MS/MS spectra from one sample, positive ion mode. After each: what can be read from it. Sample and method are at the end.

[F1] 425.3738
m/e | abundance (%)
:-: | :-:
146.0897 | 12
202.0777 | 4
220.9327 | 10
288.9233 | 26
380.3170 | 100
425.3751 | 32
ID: Ion formula probably C25H49N2O3+. RT 211 s.

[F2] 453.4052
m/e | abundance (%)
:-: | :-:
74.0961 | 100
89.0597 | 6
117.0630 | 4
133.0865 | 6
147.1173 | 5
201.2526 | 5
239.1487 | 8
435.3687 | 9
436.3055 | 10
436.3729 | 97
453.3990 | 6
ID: By mass alone: 89.0597 C4H9O2+, 74.0961 C4H12N+. RT 213 s.

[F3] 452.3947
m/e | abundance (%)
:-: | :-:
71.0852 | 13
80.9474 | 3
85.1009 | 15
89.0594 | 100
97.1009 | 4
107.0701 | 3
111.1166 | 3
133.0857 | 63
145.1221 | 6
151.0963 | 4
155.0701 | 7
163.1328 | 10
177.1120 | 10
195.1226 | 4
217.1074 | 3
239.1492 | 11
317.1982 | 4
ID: Tentatively CCCCCCCCCCCCCCOCCOCCOCCOCCOCCO or a related isomer (C24H50O6, [M+NH4]+). Class: Organooxygen compounds. Estimated probability 0.64. RT 218 s.
Possible structures for C24H50O6 [M+NH4]+ (probability): CCCCCCCCCCCCCCOCCOCCOCCOCCOCCO: 0.64; something else: 0.36

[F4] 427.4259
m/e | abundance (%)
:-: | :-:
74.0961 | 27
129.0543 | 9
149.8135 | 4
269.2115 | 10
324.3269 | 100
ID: By mass alone: 129.0543 C6H9O3+, 74.0961 C4H12N+. RT 219 s.

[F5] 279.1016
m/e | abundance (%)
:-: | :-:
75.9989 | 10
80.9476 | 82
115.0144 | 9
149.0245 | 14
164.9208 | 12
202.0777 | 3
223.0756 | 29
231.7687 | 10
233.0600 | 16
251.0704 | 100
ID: Mass differences fit C2H4 to 251.0704, C2H6O to 233.0600. Ion formula probably C18H15O3+. Estimated probability 0.67. RT 220 s.

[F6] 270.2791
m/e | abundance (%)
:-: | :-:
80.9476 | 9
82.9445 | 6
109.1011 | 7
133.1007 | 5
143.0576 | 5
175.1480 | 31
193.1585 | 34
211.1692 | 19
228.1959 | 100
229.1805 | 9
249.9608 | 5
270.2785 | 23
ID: No annotation. RT 226 s.

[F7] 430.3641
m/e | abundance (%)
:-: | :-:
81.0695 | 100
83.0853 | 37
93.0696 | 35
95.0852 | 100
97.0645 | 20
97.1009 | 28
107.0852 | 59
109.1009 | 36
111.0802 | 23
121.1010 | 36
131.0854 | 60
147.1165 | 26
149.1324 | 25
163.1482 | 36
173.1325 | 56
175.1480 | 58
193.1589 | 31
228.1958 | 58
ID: By mass alone: 131.0854 C10H11+, 95.0852 C7H11+, 81.0695 C6H9+. Tentative formulas, best first: C23H48N3O4+ (100% of fragment height). RT 227 s.

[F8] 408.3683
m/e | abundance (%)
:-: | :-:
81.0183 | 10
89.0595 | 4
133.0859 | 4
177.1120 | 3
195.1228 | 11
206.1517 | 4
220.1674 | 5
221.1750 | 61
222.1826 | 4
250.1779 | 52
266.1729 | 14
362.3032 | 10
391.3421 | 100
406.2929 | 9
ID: Mass differences fit NH3 to 391.3421. Ion formula probably C22H50NO5+. Estimated probability 0.66. RT 228 s.
Possible structures for C22H46O5 [M+NH4]+ (probability): 2-[2-[2-(2-tetradecoxyethoxy)ethoxy]ethoxy]ethanol, CCCCCCCCCCCCCCOCCOCCOCCOCCO: 0.21; CC(C)CCCC(C)CCCC(C)CCCOCC(O)COCC(O)CO: 0.14; 3-(3-hexadecoxy-2-hydroxypropoxy)propane-1,2-diol, CCCCCCCCCCCCCCCCOCC(O)COCC(O)CO: 0.03; something else: 0.62

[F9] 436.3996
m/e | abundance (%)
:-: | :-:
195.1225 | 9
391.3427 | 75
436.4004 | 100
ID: Ion formula probably C24H54NO5+. RT 229 s.

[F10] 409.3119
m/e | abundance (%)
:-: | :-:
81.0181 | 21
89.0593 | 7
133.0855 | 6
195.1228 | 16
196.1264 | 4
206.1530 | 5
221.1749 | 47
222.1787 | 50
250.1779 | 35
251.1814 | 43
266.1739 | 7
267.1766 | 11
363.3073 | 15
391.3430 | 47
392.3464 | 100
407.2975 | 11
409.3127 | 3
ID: By mass alone: 133.0855 C6H13O3+, 89.0593 C4H9O2+. RT 231 s.

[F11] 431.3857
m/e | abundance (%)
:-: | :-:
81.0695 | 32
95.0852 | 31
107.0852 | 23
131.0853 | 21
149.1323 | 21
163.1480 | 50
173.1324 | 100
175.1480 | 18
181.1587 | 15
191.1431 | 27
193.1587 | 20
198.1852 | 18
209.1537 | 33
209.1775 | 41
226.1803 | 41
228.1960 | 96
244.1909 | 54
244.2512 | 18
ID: By mass alone: 173.1324 C13H17+, 163.1480 C12H19+, 81.0695 C6H9+. RT 233 s.

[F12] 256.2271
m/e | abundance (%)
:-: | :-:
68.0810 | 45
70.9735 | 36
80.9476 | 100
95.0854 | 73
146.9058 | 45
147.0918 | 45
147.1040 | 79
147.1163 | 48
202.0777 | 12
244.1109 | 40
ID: By mass alone: 95.0854 C7H11+. RT 236 s.

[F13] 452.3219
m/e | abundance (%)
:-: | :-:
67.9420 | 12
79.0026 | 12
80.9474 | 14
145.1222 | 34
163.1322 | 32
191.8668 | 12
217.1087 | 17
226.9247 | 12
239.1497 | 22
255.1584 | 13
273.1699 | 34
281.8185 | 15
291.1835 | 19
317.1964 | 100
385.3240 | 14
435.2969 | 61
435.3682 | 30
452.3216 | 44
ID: By mass alone: 163.1322 C8H19O3+, 145.1222 C8H17O2+. RT 241 s.

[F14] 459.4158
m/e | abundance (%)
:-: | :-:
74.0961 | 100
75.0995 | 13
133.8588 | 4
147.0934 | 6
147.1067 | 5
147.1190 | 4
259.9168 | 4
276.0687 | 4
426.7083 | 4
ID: By mass alone: 74.0961 C4H12N+. Tentative formulas, best first: C26H55N2O4+ (38% of fragment height). RT 258 s.

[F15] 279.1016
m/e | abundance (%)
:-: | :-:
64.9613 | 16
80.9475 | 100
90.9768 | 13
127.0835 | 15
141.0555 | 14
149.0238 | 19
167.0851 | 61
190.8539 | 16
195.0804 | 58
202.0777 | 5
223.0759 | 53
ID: Ion formula probably C18H15O3+. Estimated probability 0.57. RT 265 s.

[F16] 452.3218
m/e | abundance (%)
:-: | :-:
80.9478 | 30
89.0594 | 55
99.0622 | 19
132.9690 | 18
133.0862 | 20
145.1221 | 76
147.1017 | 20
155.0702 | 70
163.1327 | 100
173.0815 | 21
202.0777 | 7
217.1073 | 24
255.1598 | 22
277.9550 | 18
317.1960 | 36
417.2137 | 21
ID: [M+NH4]+ of C22H42O8; best candidate, uncertain: Bis[2-(2-butoxyethoxy)ethyl] hexandioate, CCCCOCCOCCOC(=O)CCCCC(=O)OCCOCCOCCCC. This scan alone may not settle the call. Estimated probability 0.58. RT 290 s.
Possible structures for C22H42O8 [M+NH4]+ (probability): Bis[2-(2-butoxyethoxy)ethyl] hexandioate, CCCCOCCOCCOC(=O)CCCCC(=O)OCCOCCOCCCC: 0.58; bis[2-[2-(2-methylpropoxy)ethoxy]ethyl] hexanedioate, CC(C)COCCOCCOC(=O)CCCCC(=O)OCCOCCOCC(C)C: 0.04; bis[2-(2-butoxyethoxy)ethyl] 2-propylpropanedioate, CCCCOCCOCCOC(=O)C(CCC)C(=O)OCCOCCOCCCC: 0.03; something else: 0.35

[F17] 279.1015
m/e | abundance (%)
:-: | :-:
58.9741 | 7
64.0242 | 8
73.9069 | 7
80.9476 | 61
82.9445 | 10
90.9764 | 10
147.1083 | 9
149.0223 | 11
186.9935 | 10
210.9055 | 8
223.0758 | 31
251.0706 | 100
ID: Mass differences fit C2H4 to 251.0706. Composition C18H15O3+; not identified further. This scan alone may not settle the call. Estimated probability 0.97. RT 291 s.
Possible structures for C18H14O3 [M+H]+ (probability): 2-ethoxy-3-phenylnaphthalene-1,4-dione, CCOC1=C(c2ccccc2)C(=O)c2ccccc2C1=O: 0.29; something else: 0.71

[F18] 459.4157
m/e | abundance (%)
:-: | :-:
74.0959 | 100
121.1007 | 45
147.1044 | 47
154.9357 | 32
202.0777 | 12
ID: By mass alone: 121.1007 C9H13+, 74.0959 C4H12N+. Tentative formulas, best first: C26H55N2O4+ (83% of fragment height). RT 295 s.

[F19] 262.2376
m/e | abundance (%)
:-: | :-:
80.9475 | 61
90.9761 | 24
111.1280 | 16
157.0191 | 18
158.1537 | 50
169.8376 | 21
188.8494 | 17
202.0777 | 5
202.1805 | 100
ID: Ion formula probably C14H32NO3+. This spectrum alone may not be enough to confirm it. Much of the strong signal is not assigned to this ion. RT 299 s.

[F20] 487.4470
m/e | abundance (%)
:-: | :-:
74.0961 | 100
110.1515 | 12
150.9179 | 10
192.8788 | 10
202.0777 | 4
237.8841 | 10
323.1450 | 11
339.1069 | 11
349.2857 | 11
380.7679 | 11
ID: By mass alone: 74.0961 C4H12N+. Tentative formulas, best first: C28H59N2O4+ (32% of fragment height). RT 300 s.

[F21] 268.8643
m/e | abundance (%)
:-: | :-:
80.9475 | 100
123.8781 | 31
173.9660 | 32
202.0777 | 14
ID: Likely inorganic or metal-containing ion. Estimated probability 0.65. RT 302 s.

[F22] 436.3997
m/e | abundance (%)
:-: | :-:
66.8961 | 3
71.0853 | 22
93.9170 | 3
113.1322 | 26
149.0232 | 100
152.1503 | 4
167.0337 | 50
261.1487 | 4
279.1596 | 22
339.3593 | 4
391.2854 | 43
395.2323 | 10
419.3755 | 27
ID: C24H54NO5+; most likely C24H50O5 as [M+NH4]+. No structure assigned. RT 305 s.

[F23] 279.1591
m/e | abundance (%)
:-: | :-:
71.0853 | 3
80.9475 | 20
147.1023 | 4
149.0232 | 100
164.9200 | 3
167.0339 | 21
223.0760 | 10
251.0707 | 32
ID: C16H23O4+; most likely C16H22O4 as [M+H]+. No structure assigned. This scan alone may not settle the call. Estimated probability 0.86. RT 313 s.
Possible structures for C16H22O4 [M+H]+ (probability): Diisobutyl phthalate, CC(C)COC(=O)c1ccccc1C(=O)OCC(C)C: 0.30; something else: 0.70

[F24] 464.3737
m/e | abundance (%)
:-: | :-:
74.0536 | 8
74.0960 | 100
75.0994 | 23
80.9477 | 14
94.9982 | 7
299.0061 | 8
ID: By mass alone: 74.0960 C4H12N+. Tentative formulas, best first: C28H50NO4+ (41% of fragment height). RT 313 s.

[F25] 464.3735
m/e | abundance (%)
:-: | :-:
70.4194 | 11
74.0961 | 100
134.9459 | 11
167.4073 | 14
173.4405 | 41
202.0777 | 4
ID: Ion formula probably C28H50NO4+. Estimated probability 0.52. RT 322 s.

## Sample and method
Instrument: Orbitrap ID-X
Method: reverse phase, positive mode, MS/MS without DDA, Orbitrap ID-X
Run type: pooled QC
Study: Komagataella phaffii lipids RP IDX
